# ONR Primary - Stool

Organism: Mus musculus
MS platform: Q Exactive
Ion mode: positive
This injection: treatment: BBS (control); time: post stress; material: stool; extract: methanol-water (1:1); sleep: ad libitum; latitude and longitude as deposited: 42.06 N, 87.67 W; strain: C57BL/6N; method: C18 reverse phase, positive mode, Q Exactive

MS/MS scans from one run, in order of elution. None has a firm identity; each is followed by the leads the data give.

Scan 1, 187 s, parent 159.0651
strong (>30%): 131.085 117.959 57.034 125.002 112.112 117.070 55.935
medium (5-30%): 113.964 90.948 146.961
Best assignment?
Tentative composition C7H11O4+. This scan alone may not settle the call.

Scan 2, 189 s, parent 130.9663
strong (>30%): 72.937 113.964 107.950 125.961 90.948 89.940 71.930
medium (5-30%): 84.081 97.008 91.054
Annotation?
Likely inorganic or metal-containing ion.

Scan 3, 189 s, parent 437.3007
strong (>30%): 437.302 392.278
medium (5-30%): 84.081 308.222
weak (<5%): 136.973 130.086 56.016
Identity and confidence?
Formula candidates: C24H41N2O5+ (79% of fragment height). If right, neutral C24H40N2O5, [M+H]+. Under C24H41N2O5+: assigned ions: 392.278 C23H38NO4+, 308.222 C18H30NO3+, 130.086 C6H12NO2+, 84.081 C5H10N+. Neutral losses: CH3NO to 392.278.

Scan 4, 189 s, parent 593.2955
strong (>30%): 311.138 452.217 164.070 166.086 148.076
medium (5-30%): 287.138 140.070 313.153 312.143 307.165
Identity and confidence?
Likely formula C32H40N4O7 ([M+H]+, ion C32H41N4O7+). Class: Tetrapyrroles and derivatives.
Annotated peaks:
  452.217: C25H30N3O5+
  313.153: C18H21N2O3+
  311.138: C18H19N2O3+
  307.165: C16H23N2O4+
  287.138: C16H19N2O3+
  166.086: C9H12NO2+
  164.070: C9H10NO2+
  148.076: C9H10NO+
  140.070: C7H10NO2+

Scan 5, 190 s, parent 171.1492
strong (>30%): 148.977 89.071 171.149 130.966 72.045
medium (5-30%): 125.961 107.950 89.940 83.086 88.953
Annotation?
Tentative composition C9H19N2O+.

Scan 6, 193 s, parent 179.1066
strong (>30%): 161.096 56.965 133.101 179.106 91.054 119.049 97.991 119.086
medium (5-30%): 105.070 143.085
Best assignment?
Likely formula C11H14O2 ([M+H]+, ion C11H15O2+).
Annotated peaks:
  179.106: C11H15O2+ (precursor)
  161.096: C11H13O+ loss of H2O
  143.085: C11H11+ loss of 2 H2O
  133.101: C10H13+ loss of CH2O2
  119.086: C9H11+ loss of C2H4O2
  119.049: C8H7O+ loss of C3H8O
  105.070: C8H9+ loss of C3H6O2
  91.054: C7H7+ loss of C4H8O2

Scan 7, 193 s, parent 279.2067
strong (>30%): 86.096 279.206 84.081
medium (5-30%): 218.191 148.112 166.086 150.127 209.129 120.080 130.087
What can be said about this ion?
Tentative composition C16H27N2O2+. This scan alone may not settle the call.
Annotated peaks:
  279.206: C16H27N2O2+ (precursor)
  218.191: C15H24N+ loss of CH3NO2
  209.129: C11H17N2O2+ loss of C5H10
  166.086: C9H12NO2+
  150.127: C10H16N+
  148.112: C10H14N+
  130.087: C6H12NO2+
  120.080: C8H10N+
  86.096: C5H12N+
  84.081: C5H10N+

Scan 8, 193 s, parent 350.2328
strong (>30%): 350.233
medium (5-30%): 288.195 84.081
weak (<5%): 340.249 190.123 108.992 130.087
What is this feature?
Tentative composition C20H32NO4+.
Candidates, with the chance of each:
  CC1CCCC2(C)CC3OC(=O)C(CN(C)CC4OCCO4)C3C=C12 as [M+H]+ (17%)
  CC(C)(C)OC(=O)C1CCC[N+]1(C)CCOCCOc1ccccc1 as [M]+ (4%)
  other (79%)
Annotated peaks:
  350.233: C20H32NO4+ (precursor)
  288.195: C18H26NO2+ loss of C2H6O2
  190.123: C12H16NO+
  130.087: C6H12NO2+
  84.081: C5H10N+
